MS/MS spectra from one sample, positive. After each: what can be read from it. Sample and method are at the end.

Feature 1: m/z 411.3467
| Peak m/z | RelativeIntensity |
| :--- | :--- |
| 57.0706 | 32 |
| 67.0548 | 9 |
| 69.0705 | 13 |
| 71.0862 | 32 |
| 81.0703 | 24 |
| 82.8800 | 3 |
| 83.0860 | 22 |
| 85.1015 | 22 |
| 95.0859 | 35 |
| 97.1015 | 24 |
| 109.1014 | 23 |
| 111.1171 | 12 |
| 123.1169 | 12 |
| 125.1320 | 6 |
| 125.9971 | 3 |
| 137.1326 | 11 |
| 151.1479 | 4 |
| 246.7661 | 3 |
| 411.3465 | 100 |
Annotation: Tentative composition C25H47O4+. Elutes at 0.9 min.
Peak formulas, by exact mass: 57.0706 C4H9+; 67.0548 C5H7+; 69.0705 C5H9+; 71.0862 C5H11+; 81.0703 C6H9+; 83.0860 C6H11+; 85.1015 C6H13+; 95.0859 C7H11+; 97.1015 C7H13+; 109.1014 C8H13+; 111.1171 C8H15+; 123.1169 C9H15+; 125.1320 C9H17+; 137.1326 C10H17+; 151.1479 C11H19+; 411.3465 precursor

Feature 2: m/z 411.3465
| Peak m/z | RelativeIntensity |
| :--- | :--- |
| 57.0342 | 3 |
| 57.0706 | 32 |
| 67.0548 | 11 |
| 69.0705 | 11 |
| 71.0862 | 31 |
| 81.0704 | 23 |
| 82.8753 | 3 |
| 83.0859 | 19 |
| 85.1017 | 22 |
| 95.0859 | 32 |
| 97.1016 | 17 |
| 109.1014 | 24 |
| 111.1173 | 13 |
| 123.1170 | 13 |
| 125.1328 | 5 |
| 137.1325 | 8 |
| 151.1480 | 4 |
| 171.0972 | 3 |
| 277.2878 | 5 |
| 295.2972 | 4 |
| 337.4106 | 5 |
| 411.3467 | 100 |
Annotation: Tentative composition C25H47O4+. Elutes at 1.0 min.
Peak formulas, by exact mass: 57.0342 C3H5O+; 57.0706 C4H9+; 67.0548 C5H7+; 69.0705 C5H9+; 71.0862 C5H11+; 81.0704 C6H9+; 83.0859 C6H11+; 85.1017 C6H13+; 95.0859 C7H11+; 97.1016 C7H13+; 109.1014 C8H13+; 111.1173 C8H15+; 123.1170 C9H15+; 125.1328 C9H17+; 137.1325 C10H17+; 151.1480 C11H19+; 411.3467 precursor

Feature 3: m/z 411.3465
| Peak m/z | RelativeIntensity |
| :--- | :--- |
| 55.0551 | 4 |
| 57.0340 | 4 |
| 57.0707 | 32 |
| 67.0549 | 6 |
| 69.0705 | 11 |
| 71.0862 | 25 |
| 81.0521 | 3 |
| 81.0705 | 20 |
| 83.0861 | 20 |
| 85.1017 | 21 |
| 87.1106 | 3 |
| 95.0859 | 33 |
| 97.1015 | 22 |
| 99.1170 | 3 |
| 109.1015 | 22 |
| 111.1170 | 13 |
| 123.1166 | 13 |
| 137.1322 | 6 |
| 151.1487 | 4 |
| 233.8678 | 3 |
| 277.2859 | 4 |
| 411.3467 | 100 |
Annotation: Tentative composition C25H47O4+. Elutes at 1.0 min.
Peak formulas, by exact mass: 55.0551 C4H7+; 57.0340 C3H5O+; 57.0707 C4H9+; 67.0549 C5H7+; 69.0705 C5H9+; 71.0862 C5H11+; 81.0705 C6H9+; 83.0861 C6H11+; 85.1017 C6H13+; 95.0859 C7H11+; 97.1015 C7H13+; 99.1170 C7H15+; 109.1015 C8H13+; 111.1170 C8H15+; 123.1166 C9H15+; 137.1322 C10H17+; 151.1487 C11H19+; 411.3467 precursor

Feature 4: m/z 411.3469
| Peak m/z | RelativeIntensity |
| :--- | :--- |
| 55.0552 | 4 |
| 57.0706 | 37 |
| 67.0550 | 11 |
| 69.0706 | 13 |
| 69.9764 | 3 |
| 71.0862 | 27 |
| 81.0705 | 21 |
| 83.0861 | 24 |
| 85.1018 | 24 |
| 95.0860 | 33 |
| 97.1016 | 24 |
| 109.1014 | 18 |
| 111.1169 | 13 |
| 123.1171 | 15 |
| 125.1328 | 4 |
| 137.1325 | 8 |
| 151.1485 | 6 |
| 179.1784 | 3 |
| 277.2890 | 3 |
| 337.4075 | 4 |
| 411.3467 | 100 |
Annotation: Tentative composition C25H47O4+. Elutes at 1.0 min.
Peak formulas, by exact mass: 55.0552 C4H7+; 57.0706 C4H9+; 67.0550 C5H7+; 69.0706 C5H9+; 71.0862 C5H11+; 81.0705 C6H9+; 83.0861 C6H11+; 85.1018 C6H13+; 95.0860 C7H11+; 97.1016 C7H13+; 109.1014 C8H13+; 111.1169 C8H15+; 123.1171 C9H15+; 125.1328 C9H17+; 137.1325 C10H17+; 151.1485 C11H19+; 277.2890 C20H37+; 411.3467 precursor

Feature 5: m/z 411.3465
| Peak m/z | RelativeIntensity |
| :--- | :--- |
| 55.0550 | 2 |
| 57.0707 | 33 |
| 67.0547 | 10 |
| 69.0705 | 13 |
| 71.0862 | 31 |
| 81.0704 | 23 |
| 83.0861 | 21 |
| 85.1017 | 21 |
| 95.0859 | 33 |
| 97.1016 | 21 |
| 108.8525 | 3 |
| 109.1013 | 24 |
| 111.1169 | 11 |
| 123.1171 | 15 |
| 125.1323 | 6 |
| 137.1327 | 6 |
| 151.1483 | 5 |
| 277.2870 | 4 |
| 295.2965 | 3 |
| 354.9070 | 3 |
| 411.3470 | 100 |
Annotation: Tentative composition C25H47O4+. Elutes at 1.0 min.
Peak formulas, by exact mass: 55.0550 C4H7+; 57.0707 C4H9+; 67.0547 C5H7+; 69.0705 C5H9+; 71.0862 C5H11+; 81.0704 C6H9+; 83.0861 C6H11+; 85.1017 C6H13+; 95.0859 C7H11+; 97.1016 C7H13+; 109.1013 C8H13+; 111.1169 C8H15+; 123.1171 C9H15+; 125.1323 C9H17+; 137.1327 C10H17+; 151.1483 C11H19+; 411.3470 precursor

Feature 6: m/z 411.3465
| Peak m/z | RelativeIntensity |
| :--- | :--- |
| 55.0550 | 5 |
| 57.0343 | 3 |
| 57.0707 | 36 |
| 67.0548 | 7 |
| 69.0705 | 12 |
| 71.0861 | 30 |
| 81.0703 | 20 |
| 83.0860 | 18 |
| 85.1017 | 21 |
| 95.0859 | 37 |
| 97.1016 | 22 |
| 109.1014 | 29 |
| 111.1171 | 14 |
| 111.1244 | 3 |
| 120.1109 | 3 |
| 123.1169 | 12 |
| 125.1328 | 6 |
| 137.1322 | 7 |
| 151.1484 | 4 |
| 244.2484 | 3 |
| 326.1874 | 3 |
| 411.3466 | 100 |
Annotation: Tentative composition C25H47O4+. Elutes at 1.0 min.
Peak formulas, by exact mass: 55.0550 C4H7+; 57.0343 C3H5O+; 57.0707 C4H9+; 67.0548 C5H7+; 69.0705 C5H9+; 71.0861 C5H11+; 81.0703 C6H9+; 83.0860 C6H11+; 85.1017 C6H13+; 95.0859 C7H11+; 97.1016 C7H13+; 109.1014 C8H13+; 111.1171 C8H15+; 123.1169 C9H15+; 125.1328 C9H17+; 137.1322 C10H17+; 151.1484 C11H19+; 411.3466 precursor

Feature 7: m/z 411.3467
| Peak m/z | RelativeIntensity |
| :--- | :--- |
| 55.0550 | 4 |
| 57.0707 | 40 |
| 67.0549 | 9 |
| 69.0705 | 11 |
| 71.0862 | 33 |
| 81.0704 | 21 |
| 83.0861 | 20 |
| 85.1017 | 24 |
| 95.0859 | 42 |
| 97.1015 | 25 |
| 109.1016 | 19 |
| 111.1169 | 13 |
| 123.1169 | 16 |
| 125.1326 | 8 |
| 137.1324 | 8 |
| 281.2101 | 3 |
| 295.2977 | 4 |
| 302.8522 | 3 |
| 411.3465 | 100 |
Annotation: Tentative composition C25H47O4+. Elutes at 1.0 min.
Peak formulas, by exact mass: 55.0550 C4H7+; 57.0707 C4H9+; 67.0549 C5H7+; 69.0705 C5H9+; 71.0862 C5H11+; 81.0704 C6H9+; 83.0861 C6H11+; 85.1017 C6H13+; 95.0859 C7H11+; 97.1015 C7H13+; 109.1016 C8H13+; 111.1169 C8H15+; 123.1169 C9H15+; 125.1326 C9H17+; 137.1324 C10H17+; 281.2101 C17H29O3+; 411.3465 precursor

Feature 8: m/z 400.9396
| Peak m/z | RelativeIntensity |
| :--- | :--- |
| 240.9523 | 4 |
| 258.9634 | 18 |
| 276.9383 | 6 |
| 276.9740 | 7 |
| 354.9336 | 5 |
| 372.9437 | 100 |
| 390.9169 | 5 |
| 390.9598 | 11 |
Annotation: Likely inorganic or metal-containing ion. Elutes at 1.7 min.

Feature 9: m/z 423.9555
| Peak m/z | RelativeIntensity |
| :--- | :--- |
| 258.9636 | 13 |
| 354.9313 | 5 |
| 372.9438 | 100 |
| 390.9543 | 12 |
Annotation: Likely inorganic or metal-containing ion. Elutes at 1.7 min.

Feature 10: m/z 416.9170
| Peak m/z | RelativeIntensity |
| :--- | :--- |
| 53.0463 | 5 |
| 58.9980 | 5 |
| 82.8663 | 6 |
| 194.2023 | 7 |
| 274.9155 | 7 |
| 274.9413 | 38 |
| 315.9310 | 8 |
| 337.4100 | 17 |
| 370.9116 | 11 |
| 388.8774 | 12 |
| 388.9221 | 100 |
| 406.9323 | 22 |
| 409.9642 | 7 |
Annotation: Likely inorganic or metal-containing ion. Elutes at 1.7 min.

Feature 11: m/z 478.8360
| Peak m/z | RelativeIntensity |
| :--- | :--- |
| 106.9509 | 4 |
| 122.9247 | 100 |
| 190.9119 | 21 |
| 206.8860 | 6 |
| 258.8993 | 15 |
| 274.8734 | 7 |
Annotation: Likely inorganic or metal-containing ion. Elutes at 1.8 min.

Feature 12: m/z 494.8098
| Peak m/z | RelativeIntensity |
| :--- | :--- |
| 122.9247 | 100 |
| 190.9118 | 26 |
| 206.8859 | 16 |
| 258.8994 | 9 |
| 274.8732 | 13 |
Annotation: Likely inorganic or metal-containing ion. Elutes at 1.8 min.

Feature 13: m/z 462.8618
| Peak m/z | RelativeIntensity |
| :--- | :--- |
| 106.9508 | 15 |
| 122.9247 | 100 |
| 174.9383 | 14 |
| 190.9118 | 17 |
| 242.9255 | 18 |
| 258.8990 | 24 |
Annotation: Likely inorganic or metal-containing ion. Elutes at 1.8 min.

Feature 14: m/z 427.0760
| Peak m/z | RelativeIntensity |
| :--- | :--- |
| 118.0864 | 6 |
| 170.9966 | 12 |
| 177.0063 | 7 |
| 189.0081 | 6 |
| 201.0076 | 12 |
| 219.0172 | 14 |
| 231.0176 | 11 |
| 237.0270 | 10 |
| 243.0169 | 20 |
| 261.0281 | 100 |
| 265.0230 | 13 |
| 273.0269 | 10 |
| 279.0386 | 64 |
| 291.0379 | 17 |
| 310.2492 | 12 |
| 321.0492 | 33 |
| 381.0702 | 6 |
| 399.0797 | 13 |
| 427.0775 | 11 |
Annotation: Mass differences fit C6H10O5 to 265.0230. By mass alone: 118.0864 C5H12NO2+. No formula scored well. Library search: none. Elutes at 1.9 min.

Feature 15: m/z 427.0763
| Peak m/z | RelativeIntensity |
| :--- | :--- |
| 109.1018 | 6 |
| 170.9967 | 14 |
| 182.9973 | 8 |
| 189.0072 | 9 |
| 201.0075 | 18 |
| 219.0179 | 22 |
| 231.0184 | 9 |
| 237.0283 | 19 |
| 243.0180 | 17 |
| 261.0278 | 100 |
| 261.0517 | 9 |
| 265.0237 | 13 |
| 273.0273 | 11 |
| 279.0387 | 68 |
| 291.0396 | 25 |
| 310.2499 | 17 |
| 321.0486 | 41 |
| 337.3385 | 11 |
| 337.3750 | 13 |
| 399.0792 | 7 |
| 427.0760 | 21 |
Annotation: Mass differences fit C6H10O5 to 265.0237. By mass alone: 109.1018 C8H13+. No formula scored well. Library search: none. Elutes at 1.9 min.

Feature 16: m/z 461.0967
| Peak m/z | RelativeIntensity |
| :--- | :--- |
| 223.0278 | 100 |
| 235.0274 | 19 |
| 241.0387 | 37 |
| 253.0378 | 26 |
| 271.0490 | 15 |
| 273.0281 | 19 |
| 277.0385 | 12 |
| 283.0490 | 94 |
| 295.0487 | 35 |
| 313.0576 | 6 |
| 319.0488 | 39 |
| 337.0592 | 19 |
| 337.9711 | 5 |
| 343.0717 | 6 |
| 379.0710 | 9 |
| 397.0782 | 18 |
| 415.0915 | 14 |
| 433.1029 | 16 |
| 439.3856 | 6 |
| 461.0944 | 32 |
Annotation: Likely metal adduct ion. Elutes at 2.0 min.

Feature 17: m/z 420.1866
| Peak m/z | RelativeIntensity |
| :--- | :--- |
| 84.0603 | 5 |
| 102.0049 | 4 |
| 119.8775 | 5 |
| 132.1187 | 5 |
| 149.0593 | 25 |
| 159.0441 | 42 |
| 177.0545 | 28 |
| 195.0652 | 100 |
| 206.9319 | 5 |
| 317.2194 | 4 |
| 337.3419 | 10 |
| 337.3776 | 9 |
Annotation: Ion C18H30NO10+, likely [M+NH4]+ of C18H26O10; structure open. Elutes at 2.0 min.
Peak formulas, by exact mass: 149.0593 C9H9O2+; 159.0441 C10H7O2+; 177.0545 C10H9O3+; 195.0652 C10H11O4+

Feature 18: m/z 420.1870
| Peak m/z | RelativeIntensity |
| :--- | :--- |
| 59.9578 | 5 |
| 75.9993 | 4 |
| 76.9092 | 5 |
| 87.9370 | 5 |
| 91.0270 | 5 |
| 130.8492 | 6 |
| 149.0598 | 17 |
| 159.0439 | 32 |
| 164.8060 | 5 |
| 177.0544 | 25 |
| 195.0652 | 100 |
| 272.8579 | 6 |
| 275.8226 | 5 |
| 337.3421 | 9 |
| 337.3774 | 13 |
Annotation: Ion C18H30NO10+, likely [M+NH4]+ of C18H26O10; structure open. Elutes at 2.0 min.
Peak formulas, by exact mass: 149.0598 C9H9O2+; 159.0439 C10H7O2+; 177.0544 C10H9O3+; 195.0652 C10H11O4+

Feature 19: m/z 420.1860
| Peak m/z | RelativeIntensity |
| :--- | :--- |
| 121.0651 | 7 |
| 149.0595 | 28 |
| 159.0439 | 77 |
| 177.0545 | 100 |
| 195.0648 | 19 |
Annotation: Ion C18H30NO10+, likely [M+NH4]+ of C18H26O10; structure open. Elutes at 2.3 min.
Peak formulas, by exact mass: 121.0651 C8H9O+; 149.0595 C9H9O2+; 159.0439 C10H7O2+; 177.0545 C10H9O3+; 195.0648 C10H11O4+

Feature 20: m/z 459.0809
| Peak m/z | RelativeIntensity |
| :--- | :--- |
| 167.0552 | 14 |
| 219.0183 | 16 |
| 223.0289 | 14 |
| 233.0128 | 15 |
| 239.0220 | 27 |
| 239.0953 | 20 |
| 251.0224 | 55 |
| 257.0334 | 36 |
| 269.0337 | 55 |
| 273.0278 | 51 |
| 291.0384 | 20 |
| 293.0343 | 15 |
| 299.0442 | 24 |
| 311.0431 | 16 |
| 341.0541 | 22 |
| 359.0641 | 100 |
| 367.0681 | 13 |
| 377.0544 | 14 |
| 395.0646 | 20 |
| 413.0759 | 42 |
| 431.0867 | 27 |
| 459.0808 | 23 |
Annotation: Mass differences fit CO to 431.0867, CH2O2 to 413.0759, CH2O2 + H2O to 395.0646. Candidate ion formulas, none certain: C24H15N2O8+ (96% of fragment height); C16H19N4O10S+ (100% of fragment height). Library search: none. Elutes at 2.3 min.

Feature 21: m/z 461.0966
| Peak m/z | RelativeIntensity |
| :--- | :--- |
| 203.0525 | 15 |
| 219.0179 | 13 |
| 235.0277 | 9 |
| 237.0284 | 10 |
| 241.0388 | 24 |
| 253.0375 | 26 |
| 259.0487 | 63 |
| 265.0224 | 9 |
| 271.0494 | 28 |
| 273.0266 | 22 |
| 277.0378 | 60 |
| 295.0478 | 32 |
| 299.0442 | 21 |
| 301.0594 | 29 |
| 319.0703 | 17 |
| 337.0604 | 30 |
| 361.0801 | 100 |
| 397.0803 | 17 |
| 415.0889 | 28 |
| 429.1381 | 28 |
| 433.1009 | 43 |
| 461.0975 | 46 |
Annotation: Likely metal adduct ion. Elutes at 2.4 min.

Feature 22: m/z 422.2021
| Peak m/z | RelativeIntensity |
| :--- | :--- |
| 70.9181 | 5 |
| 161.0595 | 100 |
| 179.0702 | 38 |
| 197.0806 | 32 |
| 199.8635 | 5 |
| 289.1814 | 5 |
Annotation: Tentative composition C18H32NO10+. Elutes at 2.4 min.
Peak formulas, by exact mass: 161.0595 C10H9O2+; 179.0702 C10H11O3+; 197.0806 C10H13O4+
Ranked candidates for C18H28O10 [M+NH4]+: CCOC(=O)C1=COC(OC2OC(CO)C(O)C(O)C2O)C2C1CC(O)C2C, p=0.08; COC(=O)C1=COC(OC2OC(C)(CO)C(O)C(O)C2O)C2C1CC(O)C2C, p=0.07; not listed, p=0.85

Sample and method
Sample origin: Rotheca myricoides
MS platform: Orbitrap Fusion
Study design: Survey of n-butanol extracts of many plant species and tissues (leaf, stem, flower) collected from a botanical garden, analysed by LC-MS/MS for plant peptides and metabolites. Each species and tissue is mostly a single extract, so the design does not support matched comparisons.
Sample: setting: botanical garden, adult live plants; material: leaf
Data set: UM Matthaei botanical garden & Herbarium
